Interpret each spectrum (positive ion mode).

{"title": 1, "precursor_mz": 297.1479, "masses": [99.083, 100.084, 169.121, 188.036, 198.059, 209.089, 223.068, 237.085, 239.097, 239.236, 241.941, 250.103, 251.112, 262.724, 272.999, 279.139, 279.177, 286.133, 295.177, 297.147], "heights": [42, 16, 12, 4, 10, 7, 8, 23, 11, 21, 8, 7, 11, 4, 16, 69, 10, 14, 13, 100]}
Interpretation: Ion formula probably C19H21O3+. Observed at 240 s.

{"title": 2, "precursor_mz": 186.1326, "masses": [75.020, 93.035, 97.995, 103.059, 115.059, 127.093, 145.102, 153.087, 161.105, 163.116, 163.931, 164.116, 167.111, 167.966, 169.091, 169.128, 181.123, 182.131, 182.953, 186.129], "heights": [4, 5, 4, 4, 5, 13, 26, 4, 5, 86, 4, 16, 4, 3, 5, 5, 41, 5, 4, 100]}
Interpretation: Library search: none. No confident formula. Observed at 231 s.

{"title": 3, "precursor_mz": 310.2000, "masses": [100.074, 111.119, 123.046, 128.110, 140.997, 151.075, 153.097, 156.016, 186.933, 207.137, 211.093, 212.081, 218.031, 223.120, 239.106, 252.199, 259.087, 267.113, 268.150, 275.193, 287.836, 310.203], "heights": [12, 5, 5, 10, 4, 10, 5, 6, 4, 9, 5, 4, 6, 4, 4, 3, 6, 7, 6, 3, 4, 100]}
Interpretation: Ion formula probably C17H28NO4+. A better scan would help confirm this. Observed at 242 s.

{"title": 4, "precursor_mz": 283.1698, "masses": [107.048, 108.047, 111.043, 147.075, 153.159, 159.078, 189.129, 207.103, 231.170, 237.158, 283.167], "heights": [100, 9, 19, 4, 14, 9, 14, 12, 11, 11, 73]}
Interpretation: Ion formula probably C19H23O2+. A better scan would help confirm this. (p = 0.85). Observed at 226 s.
Annotated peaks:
  283.167 = C19H23O2+ precursor
  107.048 = C7H7O+

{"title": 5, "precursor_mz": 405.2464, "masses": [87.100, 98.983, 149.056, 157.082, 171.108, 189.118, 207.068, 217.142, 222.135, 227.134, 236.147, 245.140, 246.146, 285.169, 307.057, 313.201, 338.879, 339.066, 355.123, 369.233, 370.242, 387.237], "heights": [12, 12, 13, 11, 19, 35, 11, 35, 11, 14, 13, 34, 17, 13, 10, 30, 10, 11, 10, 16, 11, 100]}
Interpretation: Ion C21H35F2O5+, likely [M+H]+ of C21H34F2O5; structure open. A better scan would help confirm this. (p = 0.72). Observed at 256 s.
Candidates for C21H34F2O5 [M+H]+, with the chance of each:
  cobiprostone, CCC(C)CC(F)(F)C1(O)CCC2C(CC(=O)C2CCCCCCC(=O)O)O1 (34%)
  none of these (66%)
Annotated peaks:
  387.237 = C21H33F2O4+ (loss of H2O)
  313.201 = C17H29O5+ (loss of C4H6F2)
  285.169 = C15H25O5+
  245.140 = C12H21O5+
  217.142 = C11H21O4+
  157.082 = C9H11F2+

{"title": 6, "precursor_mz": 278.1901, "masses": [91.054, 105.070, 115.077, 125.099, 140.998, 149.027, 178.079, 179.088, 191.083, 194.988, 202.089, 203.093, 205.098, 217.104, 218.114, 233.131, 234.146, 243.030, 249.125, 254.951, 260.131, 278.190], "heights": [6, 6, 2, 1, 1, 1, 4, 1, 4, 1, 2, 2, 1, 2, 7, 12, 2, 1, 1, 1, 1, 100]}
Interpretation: Composition C20H24N+; not identified further. Observed at 249 s.

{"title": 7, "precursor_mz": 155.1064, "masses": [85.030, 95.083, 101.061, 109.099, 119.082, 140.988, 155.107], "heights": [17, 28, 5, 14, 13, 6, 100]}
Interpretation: Ion formula probably C9H15O2+. A better scan would help confirm this. Observed at 221 s.

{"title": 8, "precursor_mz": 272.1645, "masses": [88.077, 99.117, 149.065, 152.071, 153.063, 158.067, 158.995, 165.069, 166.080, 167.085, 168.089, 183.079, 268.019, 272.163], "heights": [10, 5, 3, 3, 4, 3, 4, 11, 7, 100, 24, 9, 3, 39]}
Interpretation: Composition C17H22NO2+; not identified further. Likely class: Benzene and substituted derivatives. A better scan would help confirm this. (p = 0.98). Observed at 232 s.
Annotated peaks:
  272.163 = C17H22NO2+ precursor
  167.085 = C13H11+
  99.117 = C7H15+

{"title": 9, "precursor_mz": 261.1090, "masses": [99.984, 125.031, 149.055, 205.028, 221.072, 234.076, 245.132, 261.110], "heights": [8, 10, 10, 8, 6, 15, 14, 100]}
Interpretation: Ion formula probably C13H18NaO4+. A better scan would help confirm this. Observed at 248 s.

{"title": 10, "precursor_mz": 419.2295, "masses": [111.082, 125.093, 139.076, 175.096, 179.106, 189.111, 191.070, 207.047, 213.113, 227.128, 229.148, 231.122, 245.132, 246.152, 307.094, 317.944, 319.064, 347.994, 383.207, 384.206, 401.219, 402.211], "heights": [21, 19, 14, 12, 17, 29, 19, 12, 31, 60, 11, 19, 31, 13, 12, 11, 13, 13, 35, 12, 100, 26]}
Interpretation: Ion formula probably C20H35O9+. Observed at 254 s.
Annotated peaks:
  401.219 = C20H33O8+ (loss of H2O)
  383.207 = C20H31O7+ (loss of 2 H2O)
  231.122 = C11H19O5+
  227.128 = C12H19O4+
  213.113 = C11H17O4+
  191.070 = C11H11O3+
  189.111 = C9H17O4+
  179.106 = C11H15O2+
  175.096 = C8H15O4+
  139.076 = C8H11O2+

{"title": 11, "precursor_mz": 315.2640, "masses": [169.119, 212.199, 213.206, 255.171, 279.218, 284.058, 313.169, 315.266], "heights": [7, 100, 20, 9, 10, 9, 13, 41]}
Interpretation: Ion formula probably C17H35N2O3+. A better scan would help confirm this. Observed at 247 s.

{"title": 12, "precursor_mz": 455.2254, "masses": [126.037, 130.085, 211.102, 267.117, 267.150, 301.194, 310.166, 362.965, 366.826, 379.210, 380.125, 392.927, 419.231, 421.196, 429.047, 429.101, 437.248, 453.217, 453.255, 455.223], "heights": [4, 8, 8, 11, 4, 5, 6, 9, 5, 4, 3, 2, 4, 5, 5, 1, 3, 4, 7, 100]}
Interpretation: Ion formula probably C21H36NaO9+. This ion alone may not settle the call. Observed at 264 s.

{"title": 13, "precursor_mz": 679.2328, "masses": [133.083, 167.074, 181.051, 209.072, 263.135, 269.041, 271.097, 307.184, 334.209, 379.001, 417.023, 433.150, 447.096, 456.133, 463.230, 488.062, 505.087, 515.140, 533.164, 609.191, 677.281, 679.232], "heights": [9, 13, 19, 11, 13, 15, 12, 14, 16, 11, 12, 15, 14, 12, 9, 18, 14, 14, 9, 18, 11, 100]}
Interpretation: Ion formula probably C34H40NaO13+. This ion alone may not settle the call. Observed at 232 s.

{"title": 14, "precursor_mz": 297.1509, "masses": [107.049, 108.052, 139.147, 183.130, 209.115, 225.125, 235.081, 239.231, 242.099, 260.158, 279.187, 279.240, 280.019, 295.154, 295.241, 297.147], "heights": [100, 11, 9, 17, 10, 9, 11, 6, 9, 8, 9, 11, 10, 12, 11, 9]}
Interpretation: Ion C19H21O3+, likely [M+H]+ of C19H20O3; structure open. A better scan would help confirm this. (p = 0.75). Observed at 272 s.
Annotated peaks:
  297.147 = C19H21O3+ precursor
  107.049 = C7H7O+

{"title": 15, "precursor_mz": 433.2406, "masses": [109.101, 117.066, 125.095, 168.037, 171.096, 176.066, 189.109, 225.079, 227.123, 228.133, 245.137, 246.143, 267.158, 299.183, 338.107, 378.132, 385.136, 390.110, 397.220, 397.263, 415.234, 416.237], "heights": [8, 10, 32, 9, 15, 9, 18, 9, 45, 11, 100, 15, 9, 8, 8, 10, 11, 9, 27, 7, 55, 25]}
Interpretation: Ion formula probably C21H37O9+. Observed at 265 s.
Annotated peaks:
  415.234 = C21H35O8+ (loss of H2O)
  397.220 = C21H33O7+ (loss of 2 H2O)
  299.183 = C16H27O5+
  267.158 = C15H23O4+
  245.137 = C12H21O5+
  125.095 = C8H13O+
  109.101 = C8H13+

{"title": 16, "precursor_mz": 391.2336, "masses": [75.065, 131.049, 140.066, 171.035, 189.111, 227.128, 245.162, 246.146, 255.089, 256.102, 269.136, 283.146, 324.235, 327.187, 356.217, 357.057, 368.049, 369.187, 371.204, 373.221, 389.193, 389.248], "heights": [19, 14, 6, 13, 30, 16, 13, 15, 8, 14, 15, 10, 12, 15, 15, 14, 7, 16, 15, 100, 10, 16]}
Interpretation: Ion formula probably C19H35O8+. Observed at 244 s.
Annotated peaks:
  373.221 = C19H33O7+ (loss of H2O)
  356.217 = C19H32O6+•
  227.128 = C12H19O4+
  189.111 = C9H17O4+
  131.049 = C9H7O+

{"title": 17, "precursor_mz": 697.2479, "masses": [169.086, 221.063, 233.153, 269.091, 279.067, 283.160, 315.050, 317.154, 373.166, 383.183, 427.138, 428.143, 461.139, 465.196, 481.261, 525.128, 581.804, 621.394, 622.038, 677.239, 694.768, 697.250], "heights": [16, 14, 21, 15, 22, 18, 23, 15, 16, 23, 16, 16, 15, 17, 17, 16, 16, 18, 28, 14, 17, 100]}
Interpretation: Composition C34H42NaO14+; not identified further. Likely class: Lignan glycosides. This ion alone may not settle the call. (p = 0.97). Observed at 221 s.
Annotated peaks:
  697.250 = C34H42NaO14+ precursor
  481.261 = C29H37O6+
  461.139 = C21H26NaO10+
  373.166 = C21H25O6+
  269.091 = C18H14NaO+
  221.063 = C6H14NaO7+
  169.086 = C9H13O3+

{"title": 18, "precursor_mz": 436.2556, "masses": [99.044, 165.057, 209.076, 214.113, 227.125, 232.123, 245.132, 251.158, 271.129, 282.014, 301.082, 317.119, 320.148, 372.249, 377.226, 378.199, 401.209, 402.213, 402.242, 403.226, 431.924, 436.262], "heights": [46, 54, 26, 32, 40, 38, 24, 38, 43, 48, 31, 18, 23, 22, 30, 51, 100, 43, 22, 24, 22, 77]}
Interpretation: Composition C20H38NO9+; not identified further. A better scan would help confirm this. Observed at 255 s.

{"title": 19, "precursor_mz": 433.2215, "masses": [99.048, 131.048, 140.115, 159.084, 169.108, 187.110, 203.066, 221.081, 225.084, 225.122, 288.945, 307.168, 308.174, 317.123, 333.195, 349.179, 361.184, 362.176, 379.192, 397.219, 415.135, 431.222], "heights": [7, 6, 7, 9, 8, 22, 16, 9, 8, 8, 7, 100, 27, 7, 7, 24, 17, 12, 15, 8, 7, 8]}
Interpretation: Ion formula probably C24H33O7+. A better scan would help confirm this. (p = 0.70). Observed at 225 s.
Candidates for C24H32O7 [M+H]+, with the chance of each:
  CCOC(=O)OC1(C(=O)CO)CCC2C3CCC4=CC(=O)C=CC4(C)C3C(O)CC21C (12%)
  CC12CCC(O)CC1(O)CCC1C2C(=O)C(O)C2(C)C(c3ccc(=O)oc3)CCC12O (3%)
  none of these (85%)
Annotated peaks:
  379.192 = C24H27O4+ (loss of 3 H2O)
  349.179 = C23H25O3+ (loss of CH8O4)
  307.168 = C21H23O2+
  221.081 = C12H13O4+

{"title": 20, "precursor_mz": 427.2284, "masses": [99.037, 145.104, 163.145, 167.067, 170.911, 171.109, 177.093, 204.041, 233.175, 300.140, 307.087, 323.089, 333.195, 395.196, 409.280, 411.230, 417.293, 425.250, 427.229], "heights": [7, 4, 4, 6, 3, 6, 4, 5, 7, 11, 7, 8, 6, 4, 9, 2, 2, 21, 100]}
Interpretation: Composition C20H36NaO8+; not identified further. This ion alone may not settle the call. Observed at 258 s.

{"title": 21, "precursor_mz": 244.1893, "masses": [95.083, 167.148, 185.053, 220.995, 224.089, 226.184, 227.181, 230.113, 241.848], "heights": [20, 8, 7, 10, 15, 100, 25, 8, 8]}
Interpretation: Ion formula probably C13H26NO3+. A better scan would help confirm this. Some main peaks are unassigned, so the spectrum may be mixed. Observed at 253 s.

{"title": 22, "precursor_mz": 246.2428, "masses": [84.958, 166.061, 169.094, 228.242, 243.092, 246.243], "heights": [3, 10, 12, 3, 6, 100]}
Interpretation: Ion formula probably C14H32NO2+. Observed at 247 s.

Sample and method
Species: Homo sapiens
Instrument: maXis
Preparation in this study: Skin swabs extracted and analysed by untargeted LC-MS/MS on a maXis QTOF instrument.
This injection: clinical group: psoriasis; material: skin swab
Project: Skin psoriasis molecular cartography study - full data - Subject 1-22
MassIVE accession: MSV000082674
